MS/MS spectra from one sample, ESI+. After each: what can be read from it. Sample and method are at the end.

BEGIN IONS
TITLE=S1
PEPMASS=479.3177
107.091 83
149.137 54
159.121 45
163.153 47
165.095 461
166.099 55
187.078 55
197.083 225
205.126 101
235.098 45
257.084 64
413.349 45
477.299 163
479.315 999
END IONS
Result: Unassigned. tR 489 s.

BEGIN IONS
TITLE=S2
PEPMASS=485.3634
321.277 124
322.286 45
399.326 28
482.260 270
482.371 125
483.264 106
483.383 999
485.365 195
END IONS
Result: The ion is C29H50NaO4+. This ion alone may not settle the call. Much of the strong signal is not assigned to this ion. tR 489 s.

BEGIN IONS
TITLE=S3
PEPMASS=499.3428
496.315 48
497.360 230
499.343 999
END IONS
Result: Tentative composition C29H48NaO5+. This scan alone may not settle the call. tR 490 s.

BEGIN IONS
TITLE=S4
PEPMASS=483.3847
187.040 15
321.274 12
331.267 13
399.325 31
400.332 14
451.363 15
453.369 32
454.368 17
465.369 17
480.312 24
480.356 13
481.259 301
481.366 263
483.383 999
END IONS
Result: Tentative composition C30H52NaO3+. This scan alone may not settle the call. tR 492 s.

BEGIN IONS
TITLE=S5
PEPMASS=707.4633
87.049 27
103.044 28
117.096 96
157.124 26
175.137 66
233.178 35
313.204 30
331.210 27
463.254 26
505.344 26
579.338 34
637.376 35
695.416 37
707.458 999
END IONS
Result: Tentative composition C34H68NaO13+. This scan alone may not settle the call. tR 492 s.

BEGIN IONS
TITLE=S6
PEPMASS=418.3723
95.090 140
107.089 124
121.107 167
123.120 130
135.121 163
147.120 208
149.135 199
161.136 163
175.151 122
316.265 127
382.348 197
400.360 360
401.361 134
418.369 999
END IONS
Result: The ion is C27H48NO2+. tR 494 s.

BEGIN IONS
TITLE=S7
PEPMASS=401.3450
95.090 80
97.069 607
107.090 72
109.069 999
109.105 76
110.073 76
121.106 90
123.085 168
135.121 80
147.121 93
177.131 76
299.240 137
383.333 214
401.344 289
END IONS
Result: Neutral losses: H2O to 383.333. Assigned ions: 383.333 C27H43O+, 299.240 C21H31O+. Ion C27H45O2+, likely [M+H]+ of C27H44O2; structure open. Much of the strong signal is not assigned to this ion. tR 495 s.

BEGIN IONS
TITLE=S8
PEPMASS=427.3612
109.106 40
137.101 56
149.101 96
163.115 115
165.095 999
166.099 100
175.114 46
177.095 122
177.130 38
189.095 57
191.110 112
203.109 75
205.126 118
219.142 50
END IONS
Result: The ion is C29H47O2+. This scan alone may not settle the call. Much of the strong signal is not assigned to this ion. tR 500 s.

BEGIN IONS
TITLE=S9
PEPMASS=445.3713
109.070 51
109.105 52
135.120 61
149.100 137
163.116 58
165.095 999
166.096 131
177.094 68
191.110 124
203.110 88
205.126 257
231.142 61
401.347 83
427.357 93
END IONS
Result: The ion is C29H49O3+. This scan alone may not settle the call. Much of the strong signal is not assigned to this ion. tR 500 s.

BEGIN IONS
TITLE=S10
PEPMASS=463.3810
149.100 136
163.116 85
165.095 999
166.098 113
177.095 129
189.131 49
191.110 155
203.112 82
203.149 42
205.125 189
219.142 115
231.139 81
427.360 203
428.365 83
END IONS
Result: Neutral losses: 2 H2O to 427.360. Tentative composition C29H51O4+. This ion alone may not settle the call. Much of the strong signal is not assigned to this ion. tR 502 s.

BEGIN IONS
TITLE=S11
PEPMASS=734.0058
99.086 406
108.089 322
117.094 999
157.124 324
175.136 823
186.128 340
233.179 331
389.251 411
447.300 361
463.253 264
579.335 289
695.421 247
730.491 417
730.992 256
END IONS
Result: No confident match or formula. tR 503 s.

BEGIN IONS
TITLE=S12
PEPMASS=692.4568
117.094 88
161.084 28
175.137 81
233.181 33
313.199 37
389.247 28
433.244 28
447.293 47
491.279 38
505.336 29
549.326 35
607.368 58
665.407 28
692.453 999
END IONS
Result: No confident match or formula. tR 505 s.

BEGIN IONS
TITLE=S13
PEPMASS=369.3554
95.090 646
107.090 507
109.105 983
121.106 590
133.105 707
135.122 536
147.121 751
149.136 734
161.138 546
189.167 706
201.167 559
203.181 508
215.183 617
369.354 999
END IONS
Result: The ion is C27H45+. This scan alone may not settle the call. Much of the strong signal is not assigned to this ion. tR 508 s.

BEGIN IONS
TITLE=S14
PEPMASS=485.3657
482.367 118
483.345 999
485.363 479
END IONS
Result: Tentative composition C29H50NaO4+. This ion alone may not settle the call. tR 515 s.

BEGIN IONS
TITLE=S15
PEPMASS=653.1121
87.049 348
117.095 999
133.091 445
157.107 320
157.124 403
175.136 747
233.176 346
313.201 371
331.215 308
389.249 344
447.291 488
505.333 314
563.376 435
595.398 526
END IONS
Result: Unassigned. tR 527 s.

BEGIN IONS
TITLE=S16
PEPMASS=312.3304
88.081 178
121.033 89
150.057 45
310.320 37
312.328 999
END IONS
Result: The ion is C20H42NO+. This scan alone may not settle the call. tR 538 s.

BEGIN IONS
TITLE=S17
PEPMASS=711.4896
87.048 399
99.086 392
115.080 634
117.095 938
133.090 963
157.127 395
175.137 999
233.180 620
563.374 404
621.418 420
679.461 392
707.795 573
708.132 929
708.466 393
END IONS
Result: Neutral losses: CH4O to 679.461. tR 558 s.

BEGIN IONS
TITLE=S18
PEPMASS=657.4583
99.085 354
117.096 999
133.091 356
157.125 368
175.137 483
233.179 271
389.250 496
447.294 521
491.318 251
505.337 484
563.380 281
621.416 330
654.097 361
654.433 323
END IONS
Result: Tentative composition C34H66NaO10+. This spectrum alone may not be enough to confirm it. Much of the strong signal is not assigned to this ion. tR 577 s.

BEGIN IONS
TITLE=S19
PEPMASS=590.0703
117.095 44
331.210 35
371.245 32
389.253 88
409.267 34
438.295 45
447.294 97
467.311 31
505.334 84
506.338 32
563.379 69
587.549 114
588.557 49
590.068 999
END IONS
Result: Reads as inorganic or metal-containing ion. This scan alone may not settle the call. (p = 0.78). tR 606 s.

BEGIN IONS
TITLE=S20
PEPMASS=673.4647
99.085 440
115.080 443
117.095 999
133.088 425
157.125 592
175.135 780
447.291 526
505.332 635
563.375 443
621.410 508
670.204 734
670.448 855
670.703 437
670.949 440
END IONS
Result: Unassigned. tR 677 s.

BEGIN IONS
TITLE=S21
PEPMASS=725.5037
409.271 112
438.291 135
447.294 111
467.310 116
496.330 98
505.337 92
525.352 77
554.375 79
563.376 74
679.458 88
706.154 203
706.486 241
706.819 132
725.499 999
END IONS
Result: Neutral losses: C2H6O to 679.458. tR 698 s.

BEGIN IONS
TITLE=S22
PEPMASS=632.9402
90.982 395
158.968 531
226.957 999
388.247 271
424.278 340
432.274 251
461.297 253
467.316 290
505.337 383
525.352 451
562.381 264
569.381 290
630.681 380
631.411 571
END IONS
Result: Reads as inorganic or metal-containing ion. This scan alone may not settle the call. (p = 0.78). tR 715 s.

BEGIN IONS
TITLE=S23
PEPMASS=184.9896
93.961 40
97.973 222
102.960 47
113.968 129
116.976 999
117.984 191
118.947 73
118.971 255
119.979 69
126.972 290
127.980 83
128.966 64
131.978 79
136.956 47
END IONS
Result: Reads as inorganic or metal-containing ion. (p = 0.80). tR 745 s.

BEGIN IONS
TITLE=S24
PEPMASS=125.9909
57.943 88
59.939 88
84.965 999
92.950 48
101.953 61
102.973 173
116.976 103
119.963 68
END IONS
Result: Reads as inorganic or metal-containing ion. (p = 0.80). tR 747 s.

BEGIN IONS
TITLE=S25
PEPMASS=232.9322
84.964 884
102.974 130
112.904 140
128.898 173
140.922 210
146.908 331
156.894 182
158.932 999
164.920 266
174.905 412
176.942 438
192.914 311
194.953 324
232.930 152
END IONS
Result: Reads as inorganic or metal-containing ion. (p = 0.80). tR 748 s.

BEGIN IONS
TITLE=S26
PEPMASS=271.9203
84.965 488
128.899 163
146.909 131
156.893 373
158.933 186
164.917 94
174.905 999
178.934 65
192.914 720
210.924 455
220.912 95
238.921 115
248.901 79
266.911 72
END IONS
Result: Reads as inorganic or metal-containing ion. (p = 0.80). tR 750 s.

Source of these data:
Source: Mus musculus
Acquired on: impact
Preparation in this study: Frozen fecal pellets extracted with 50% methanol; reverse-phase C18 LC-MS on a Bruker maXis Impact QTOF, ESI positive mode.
Treatment: Trypanosoma cruzi infection (CL+Luc)
Latitude and longitude as deposited: 32.84 N, 117.26 W
Material: feces
Health: Chagas disease (infected)
Infection phase: post
Method: LC-MS C18 positive ESI, maXis Impact
Extract: 50% methanol
Time: day 21 post-infection
Keywords: Chagas, fecal, Trypanosoma cruzi
